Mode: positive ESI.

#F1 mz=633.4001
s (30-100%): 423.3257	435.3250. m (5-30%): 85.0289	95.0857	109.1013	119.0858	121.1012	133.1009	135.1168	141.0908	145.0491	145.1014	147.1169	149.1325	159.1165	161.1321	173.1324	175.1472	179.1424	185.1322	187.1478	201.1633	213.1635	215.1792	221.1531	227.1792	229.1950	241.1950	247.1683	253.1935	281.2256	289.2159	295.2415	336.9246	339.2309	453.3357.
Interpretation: Mass differences fit C6H12O6 to 453.3357. Tentative composition C36H57O9+. (p = 0.84). It comes off at 4.9 min.

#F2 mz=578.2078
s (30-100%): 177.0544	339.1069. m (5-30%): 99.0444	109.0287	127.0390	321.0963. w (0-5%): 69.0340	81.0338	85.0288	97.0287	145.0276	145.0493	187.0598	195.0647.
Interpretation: Assigned ions: 339.1069 C16H19O8+, 177.0544 C10H9O3+, 127.0390 C6H7O3+. [M+NH4]+ of C24H32O15; a weak lead is COc1cc(C=CC(=O)OCC2OC(CO)(OC3OC(COC(C)=O)C(O)C(O)C3O)C(O)C2O)ccc1O or something close to it. (p = 0.53). It comes off at 4.6 min.
Structure candidates for C24H32O15 [M+NH4]+, most likely first: 23% COc1cc(C=CC(=O)OCC2OC(CO)(OC3OC(COC(C)=O)C(O)C(O)C3O)C(O)C2O)ccc1O; 77% not listed

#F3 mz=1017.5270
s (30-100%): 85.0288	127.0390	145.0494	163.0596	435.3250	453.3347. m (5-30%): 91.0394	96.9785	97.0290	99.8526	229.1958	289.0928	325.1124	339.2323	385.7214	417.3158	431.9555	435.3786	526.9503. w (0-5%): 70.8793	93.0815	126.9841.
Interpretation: Peaks explained: 435.3250 C30H43O2+, 145.0494 C6H9O4+, 85.0288 C4H5O2+. Tentative composition C50H81O21+. (p = 0.87). It comes off at 4.9 min.

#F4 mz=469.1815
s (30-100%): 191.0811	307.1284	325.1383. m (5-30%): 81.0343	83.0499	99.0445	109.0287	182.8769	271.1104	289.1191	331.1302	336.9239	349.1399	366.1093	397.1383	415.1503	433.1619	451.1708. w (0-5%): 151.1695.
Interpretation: Mass differences fit H2O to 451.1708, 3 H2O to 415.1503, C6H10O5 to 307.1284, C6H12O6 to 289.1191. Tentative composition C21H29N2O10+. (p = 0.85). It comes off at 4.4 min.

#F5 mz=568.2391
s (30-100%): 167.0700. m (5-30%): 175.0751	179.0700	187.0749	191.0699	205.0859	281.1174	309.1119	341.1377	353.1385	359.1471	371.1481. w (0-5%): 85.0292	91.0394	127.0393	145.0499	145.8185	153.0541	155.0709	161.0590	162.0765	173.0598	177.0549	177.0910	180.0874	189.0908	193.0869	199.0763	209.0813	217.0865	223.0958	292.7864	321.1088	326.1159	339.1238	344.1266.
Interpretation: [M+NH4]+ of C27H34O12; a weak lead is Scorzonoside, COc1cc(C2Oc3c(OC)cc(C=CCO)cc3C2CO)cc(OC)c1OC1OC(CO)C(O)C(O)C1O or something close to it. (p = 0.52). It comes off at 4.4 min.
Structure candidates for C27H34O12 [M+NH4]+, most likely first: 13% Scorzonoside, COc1cc(C2Oc3c(OC)cc(C=CCO)cc3C2CO)cc(OC)c1OC1OC(CO)C(O)C(O)C1O; 4% COc1cc(C2Oc3c(OC)cc(C=CCO)cc3C2COC2OC(CO)C(O)C(O)C2O)cc(OC)c1O; 83% not listed

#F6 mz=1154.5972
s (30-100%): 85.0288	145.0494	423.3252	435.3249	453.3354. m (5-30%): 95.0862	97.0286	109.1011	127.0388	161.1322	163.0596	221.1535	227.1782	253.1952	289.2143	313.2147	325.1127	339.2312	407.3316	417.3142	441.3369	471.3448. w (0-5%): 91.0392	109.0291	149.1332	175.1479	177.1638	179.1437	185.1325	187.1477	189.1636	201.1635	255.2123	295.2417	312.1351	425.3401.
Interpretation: Fragment formulas: 453.3354 C30H45O3+, 435.3249 C30H43O2+, 423.3252 C29H43O2+, 163.0596 C6H11O5+, 145.0494 C6H9O4+, 85.0288 C4H5O2+. Ion C54H92NO25+, likely [M+NH4]+ of C54H88O25; structure open. (p = 0.76). It comes off at 4.7 min.

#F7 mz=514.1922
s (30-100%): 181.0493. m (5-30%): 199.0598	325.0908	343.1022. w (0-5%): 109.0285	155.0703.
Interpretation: [M+NH4]+ of C23H28O12; a weak lead is COc1cc(CO)ccc1OC1OC(COC(=O)c2cc(OC)c(O)c(OC)c2)C(O)C(O)C1O or something close to it. (p = 0.55). It comes off at 4.5 min.
Structure candidates for C23H28O12 [M+NH4]+, most likely first: 55% COc1cc(CO)ccc1OC1OC(COC(=O)c2cc(OC)c(O)c(OC)c2)C(O)C(O)C1O; 45% not listed

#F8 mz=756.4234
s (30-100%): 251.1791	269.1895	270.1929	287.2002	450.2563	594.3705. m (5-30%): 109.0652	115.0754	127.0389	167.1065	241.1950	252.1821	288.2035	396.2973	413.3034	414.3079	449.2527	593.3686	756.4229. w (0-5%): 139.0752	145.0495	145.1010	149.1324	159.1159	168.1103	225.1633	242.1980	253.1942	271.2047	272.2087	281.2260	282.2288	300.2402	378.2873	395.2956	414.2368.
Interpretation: Mass differences fit C6H10O5 to 594.3705. Composition C39H63O14+; not identified further. What was isolated is the M+1 isotope of that ion. It comes off at 4.6 min.

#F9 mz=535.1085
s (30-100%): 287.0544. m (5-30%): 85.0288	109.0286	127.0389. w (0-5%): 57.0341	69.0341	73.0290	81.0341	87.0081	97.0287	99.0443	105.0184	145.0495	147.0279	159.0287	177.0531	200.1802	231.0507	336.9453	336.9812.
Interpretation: Likely UNII-Y21Y84KXUM, O=C(O)CC(=O)OCC1OC(Oc2c(-c3ccc(O)cc3)oc3cc(O)cc(O)c3c2=O)C(O)C(O)C1O or a close isomer (C24H22O14, [M+H]+). (p = 0.76). It comes off at 5.0 min.
Structure candidates for C24H22O14 [M+H]+, most likely first: 76% UNII-Y21Y84KXUM, O=C(O)CC(=O)OCC1OC(Oc2c(-c3ccc(O)cc3)oc3cc(O)cc(O)c3c2=O)C(O)C(O)C1O; 24% not listed

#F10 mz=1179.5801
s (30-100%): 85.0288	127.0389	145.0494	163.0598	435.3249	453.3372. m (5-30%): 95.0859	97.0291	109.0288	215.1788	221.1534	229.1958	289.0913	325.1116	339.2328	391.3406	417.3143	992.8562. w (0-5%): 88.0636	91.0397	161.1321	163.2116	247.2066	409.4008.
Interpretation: Assigned ions: 435.3249 C30H43O2+, 163.0598 C6H11O5+, 145.0494 C6H9O4+, 85.0288 C4H5O2+. [M+H]+ of C56H90O26; a weak lead is CC(=O)OCC1(C)C(OC2OC(CO)C(O)C(OC3OC(CO)C(O)C(O)C3O)C2O)C(O)CC2(C)C1CCC1(C)C2CC=C2C3CC(C)(C)CCC3(C(=O)OC3OC(COC4OC(CO)C(O)C(O)C4O)C(O)C(O)C3O)CCC21C or something close to it. (p = 0.52). It comes off at 4.7 min.
Structure candidates for C56H90O26 [M+H]+, most likely first: 7% CC(=O)OCC1(C)C(OC2OC(CO)C(O)C(OC3OC(CO)C(O)C(O)C3O)C2O)C(O)CC2(C)C1CCC1(C)C2CC=C2C3CC(C)(C)CCC3(C(=O)OC3OC(COC4OC(CO)C(O)C(O)C4O)C(O)C(O)C3O)CCC21C; 4% CC(=O)OCC1(C)C(OC2OC(CO)C(OC3OC(CO)C(O)C(O)C3O)C(O)C2O)C(O)CC2(C)C1CCC1(C)C2CC=C2C3CC(C)(C)CCC3(C(=O)OC3OC(COC4OC(CO)C(O)C(O)C4O)C(O)C(O)C3O)CCC21C; 4% CC(=O)OC1C(O)C(COC2OC(CO)C(O)C(O)C2O)OC(OC2CCC3(C)C(CCC4(C)C3CC=C3C5CC(C)(C)C(O)C(O)C5(COC5OC(COC6OC(CO)C(O)C(O)C6O)C(O)C(O)C5O)C(=O)CC34C)C2(C)C)C1O; 4% CC(=O)OCC1(C)C(OC2OC(CO)C(O)C(O)C2O)C(O)CC2(C)C1CCC1(C)C2CC=C2C3CC(C)(C)CCC3(C(=O)OC3OC(COC4OC(CO)C(O)C(O)C4O)C(O)C(O)C3OC3OC(CO)C(O)C(O)C3O)CCC21C (in silico); 81% not listed

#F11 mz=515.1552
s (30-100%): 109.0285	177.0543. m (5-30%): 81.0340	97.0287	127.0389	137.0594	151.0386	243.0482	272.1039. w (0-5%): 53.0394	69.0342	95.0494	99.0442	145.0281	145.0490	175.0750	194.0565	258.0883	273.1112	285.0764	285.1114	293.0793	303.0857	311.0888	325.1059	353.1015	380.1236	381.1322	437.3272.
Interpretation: By mass alone: 109.0285 C6H5O2+, 97.0287 C5H5O2+, 81.0340 C5H5O+. Formula candidates: C27H31O6S2+, score 0.10. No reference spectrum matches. It comes off at 4.6 min.

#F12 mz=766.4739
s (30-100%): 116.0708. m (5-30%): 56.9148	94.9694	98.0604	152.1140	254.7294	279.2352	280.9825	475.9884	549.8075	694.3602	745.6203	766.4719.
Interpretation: Tentative composition C41H68NO12+. (p = 0.61). It comes off at 4.7 min.

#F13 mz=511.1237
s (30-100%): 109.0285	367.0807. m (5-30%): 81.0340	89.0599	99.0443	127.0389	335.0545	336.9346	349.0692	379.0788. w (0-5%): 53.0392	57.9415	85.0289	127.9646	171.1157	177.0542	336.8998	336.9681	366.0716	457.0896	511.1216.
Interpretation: Fragments: 367.0807 C20H15O7+, 109.0285 C6H5O2+. Tentative composition C26H23O11+. (p = 0.83). It comes off at 4.8 min.

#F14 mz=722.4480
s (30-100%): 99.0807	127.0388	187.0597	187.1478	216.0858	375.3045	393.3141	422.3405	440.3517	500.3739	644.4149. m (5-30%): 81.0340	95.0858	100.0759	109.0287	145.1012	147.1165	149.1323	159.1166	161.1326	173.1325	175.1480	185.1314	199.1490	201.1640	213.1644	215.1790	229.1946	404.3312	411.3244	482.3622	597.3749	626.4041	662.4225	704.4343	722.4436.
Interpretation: Assigned ions: 422.3405 C29H44NO+, 393.3141 C28H41O+, 375.3045 C28H39+. Ion C39H64NO11+, likely [M+H]+ of C39H63NO11; structure open. (p = 0.80). It comes off at 4.9 min.

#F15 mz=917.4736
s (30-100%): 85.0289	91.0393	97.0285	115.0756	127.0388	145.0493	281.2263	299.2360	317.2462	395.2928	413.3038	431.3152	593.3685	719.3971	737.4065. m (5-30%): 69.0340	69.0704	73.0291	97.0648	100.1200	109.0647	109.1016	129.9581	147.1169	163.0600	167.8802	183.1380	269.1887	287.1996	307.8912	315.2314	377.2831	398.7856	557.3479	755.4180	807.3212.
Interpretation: Mass differences fit C12H20O10 to 593.3685. [M+H]+ of C45H72O19; a weak lead is CC1CCC2(OC1)OC1CC3C4CCC5CC(OC6OC(CO)C(OC7OC(CO)C(OC8OC(CO)C(O)C(O)C8O)C(O)C7O)C(O)C6O)CCC5(C)C4CC(=O)C3(C)C1C2C or something close to it. (p = 0.50). It comes off at 4.4 min.

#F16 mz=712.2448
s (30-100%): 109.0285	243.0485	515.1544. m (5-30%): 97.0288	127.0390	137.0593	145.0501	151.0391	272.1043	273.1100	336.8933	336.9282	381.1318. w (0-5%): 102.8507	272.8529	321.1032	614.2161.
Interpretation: Tentative composition C32H42NO17+. (p = 0.58). It comes off at 4.6 min.
Structure candidates for C32H38O17 [M+NH4]+, most likely first: 34% COc1cc(C2C3C(=O)OCC4OC(CO)(OC5OC(CO)C(O)C(O)C5O)C(OC(=O)C3C2c2ccc(O)c(OC)c2)C4O)ccc1O; 7% Sucrose 1',4'-(4,4'-dihydroxy-3,3'-dimethoxy-b-truxinate), COc1cc(C2C3C(=O)OCC4(OC5OC(CO)C(O)C(O)C5O)OC(CO)C(OC(=O)C3C2c2ccc(O)c(OC)c2)C4O)ccc1O; 59% not listed

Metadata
Sample origin: Hechtia texensis
Instrument: Orbitrap Fusion
Material: stem
Setting: botanical garden, adult live plants
Title: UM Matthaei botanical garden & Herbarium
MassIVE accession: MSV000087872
